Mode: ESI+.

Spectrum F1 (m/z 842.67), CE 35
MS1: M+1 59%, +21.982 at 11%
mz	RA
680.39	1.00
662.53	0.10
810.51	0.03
Best ion formula, uncertain: C48H92NO10+. This spectrum alone may not be enough to confirm it. Elutes at 51.8 min.

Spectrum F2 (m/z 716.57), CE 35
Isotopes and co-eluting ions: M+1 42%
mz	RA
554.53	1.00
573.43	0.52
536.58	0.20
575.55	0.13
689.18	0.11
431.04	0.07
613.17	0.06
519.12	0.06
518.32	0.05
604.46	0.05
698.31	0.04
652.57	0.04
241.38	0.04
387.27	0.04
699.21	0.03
Best ion formula, uncertain: C40H78NO9+. This spectrum alone may not be enough to confirm it. Elutes at 48.4 min.

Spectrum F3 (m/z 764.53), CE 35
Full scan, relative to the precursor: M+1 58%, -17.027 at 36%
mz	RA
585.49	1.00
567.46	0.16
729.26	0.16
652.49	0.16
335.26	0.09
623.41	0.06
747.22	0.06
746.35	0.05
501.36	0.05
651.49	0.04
Best ion formula, uncertain: C43H75NO8P+. This spectrum alone may not be enough to confirm it. Elutes at 49.5 min.

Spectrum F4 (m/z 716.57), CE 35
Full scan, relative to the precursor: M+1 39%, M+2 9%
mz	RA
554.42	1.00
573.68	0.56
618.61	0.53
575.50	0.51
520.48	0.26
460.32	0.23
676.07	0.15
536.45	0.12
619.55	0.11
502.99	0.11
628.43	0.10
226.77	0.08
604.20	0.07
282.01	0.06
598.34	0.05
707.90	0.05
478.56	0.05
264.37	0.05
Best ion formula, uncertain: C40H78NO9+. This spectrum alone may not be enough to confirm it. Elutes at 48.8 min.

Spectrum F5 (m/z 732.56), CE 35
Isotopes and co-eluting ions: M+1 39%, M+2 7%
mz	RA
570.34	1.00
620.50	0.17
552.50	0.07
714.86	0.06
Best ion formula, uncertain: C40H78NO10+. This spectrum alone may not be enough to confirm it. Elutes at 50.2 min.

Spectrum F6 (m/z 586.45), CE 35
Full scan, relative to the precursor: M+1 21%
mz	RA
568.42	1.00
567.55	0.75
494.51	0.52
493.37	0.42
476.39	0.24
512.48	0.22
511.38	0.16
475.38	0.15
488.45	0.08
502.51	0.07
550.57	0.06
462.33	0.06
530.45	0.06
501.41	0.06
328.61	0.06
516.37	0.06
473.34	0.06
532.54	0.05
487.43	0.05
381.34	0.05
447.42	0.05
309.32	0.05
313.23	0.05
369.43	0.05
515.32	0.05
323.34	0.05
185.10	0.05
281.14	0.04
Best ion formula, uncertain: C29H64NO10+. This spectrum alone may not be enough to confirm it. Elutes at 49.6 min.

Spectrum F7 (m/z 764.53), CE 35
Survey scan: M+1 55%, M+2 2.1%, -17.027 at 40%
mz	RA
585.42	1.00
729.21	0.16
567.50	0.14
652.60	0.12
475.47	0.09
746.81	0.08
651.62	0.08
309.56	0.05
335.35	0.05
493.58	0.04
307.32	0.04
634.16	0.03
Best ion formula, uncertain: C43H75NO8P+. This spectrum alone may not be enough to confirm it. Elutes at 49.9 min.

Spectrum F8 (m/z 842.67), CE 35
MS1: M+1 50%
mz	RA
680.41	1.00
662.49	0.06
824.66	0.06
Best ion formula, uncertain: C48H92NO10+. This spectrum alone may not be enough to confirm it. Elutes at 52.0 min.

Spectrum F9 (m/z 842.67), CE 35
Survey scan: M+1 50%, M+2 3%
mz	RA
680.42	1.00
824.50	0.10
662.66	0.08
Best ion formula, uncertain: C48H92NO10+. This spectrum alone may not be enough to confirm it. Elutes at 52.2 min.

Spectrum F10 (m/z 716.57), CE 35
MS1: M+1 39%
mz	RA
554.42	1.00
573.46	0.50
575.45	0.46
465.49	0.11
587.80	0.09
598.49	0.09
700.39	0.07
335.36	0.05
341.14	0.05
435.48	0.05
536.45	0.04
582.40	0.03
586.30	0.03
Best ion formula, uncertain: C40H78NO9+. This spectrum alone may not be enough to confirm it. Elutes at 48.3 min.

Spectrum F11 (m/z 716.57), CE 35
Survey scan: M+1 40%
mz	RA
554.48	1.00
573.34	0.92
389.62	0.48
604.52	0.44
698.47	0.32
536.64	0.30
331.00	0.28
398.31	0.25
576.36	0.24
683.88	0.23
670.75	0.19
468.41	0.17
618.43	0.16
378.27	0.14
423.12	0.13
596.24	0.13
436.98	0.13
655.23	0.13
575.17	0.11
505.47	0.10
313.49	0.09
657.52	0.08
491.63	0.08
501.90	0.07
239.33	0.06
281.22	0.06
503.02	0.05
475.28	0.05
Best ion formula, uncertain: C40H78NO9+. This spectrum alone may not be enough to confirm it. Elutes at 48.4 min.

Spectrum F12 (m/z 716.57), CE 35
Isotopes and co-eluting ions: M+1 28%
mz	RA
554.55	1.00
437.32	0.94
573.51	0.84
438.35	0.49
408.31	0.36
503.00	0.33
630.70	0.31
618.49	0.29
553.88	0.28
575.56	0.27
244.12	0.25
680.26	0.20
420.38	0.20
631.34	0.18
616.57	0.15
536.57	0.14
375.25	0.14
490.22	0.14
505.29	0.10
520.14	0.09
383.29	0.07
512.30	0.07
Best ion formula, uncertain: C40H78NO9+. This spectrum alone may not be enough to confirm it. Elutes at 48.7 min.

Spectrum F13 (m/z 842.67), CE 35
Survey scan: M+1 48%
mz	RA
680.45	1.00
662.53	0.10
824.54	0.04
Best ion formula, uncertain: C48H92NO10+. This spectrum alone may not be enough to confirm it. Elutes at 52.1 min.

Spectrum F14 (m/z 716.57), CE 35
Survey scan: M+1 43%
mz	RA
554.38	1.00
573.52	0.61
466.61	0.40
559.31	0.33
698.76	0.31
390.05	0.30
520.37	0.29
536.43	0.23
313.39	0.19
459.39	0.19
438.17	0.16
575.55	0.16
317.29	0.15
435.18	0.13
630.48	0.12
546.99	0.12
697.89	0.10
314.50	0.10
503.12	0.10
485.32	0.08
Best ion formula, uncertain: C40H78NO9+. This spectrum alone may not be enough to confirm it. Elutes at 48.5 min.

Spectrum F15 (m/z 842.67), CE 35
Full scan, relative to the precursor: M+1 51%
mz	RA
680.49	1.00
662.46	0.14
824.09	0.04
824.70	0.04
Best ion formula, uncertain: C48H92NO10+. This spectrum alone may not be enough to confirm it. Elutes at 51.8 min.
